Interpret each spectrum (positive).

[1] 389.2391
70.066	25 C4H8N+
72.082	50 C4H10N+
86.097	100 C5H12N+
102.056	14 C4H8NO2+
173.129	27 C8H17N2O2+
187.145	18 C9H19N2O2+
189.124	27 C8H17N2O3+
201.124	20 C9H17N2O3+ loss of C8H16N2O3
215.140	15 C10H19N2O3+ loss of C7H14N2O3
244.118	17 C11H18NO5+ loss of C6H15N3O
Ion formula probably C17H33N4O6+. Elutes at 403 s.
Ranked candidates for C17H32N4O6 [M+H]+: CCC(C)C(NC(=O)C(N)CO)C(=O)NC(C(=O)NC(C)C(=O)O)C(C)C, p=0.13; other, p=0.87

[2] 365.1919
70.066	18 C4H8N+
172.097	64 C8H14NO3+ loss of C7H15NO5
210.113	18
215.140	10 C10H19N2O3+ loss of C5H10O5
216.103	44 C13H14NO2+ loss of C2H15NO6
234.113	29 C13H16NO3+ loss of C2H13NO5
235.144	9
281.150	100 C14H21N2O4+ loss of CH8O4
311.162	14 C15H23N2O5+ loss of 3 H2O
329.171	12
Ion formula probably C15H29N2O8+. Elutes at 403 s.

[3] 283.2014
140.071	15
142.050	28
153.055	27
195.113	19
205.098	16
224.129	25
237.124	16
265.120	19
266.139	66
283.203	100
Losses from the precursor: C3H9N to 224.129. Small ions: 153.055 C8H9O3+, 142.050 C6H8NO3+, 140.071 C7H10NO2+. Elutes at 403 s.

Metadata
Source given for the study: cereal vinegar sediment (food)
MS platform: Q Exactive HF-X
Sample: extract: 80% methanol; method: positive mode, HSS T3, Q Exactive HF-X; material: cereal vinegar sediment
Project: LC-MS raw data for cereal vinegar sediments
Tags: cereal vinegar sediment, LC-MS
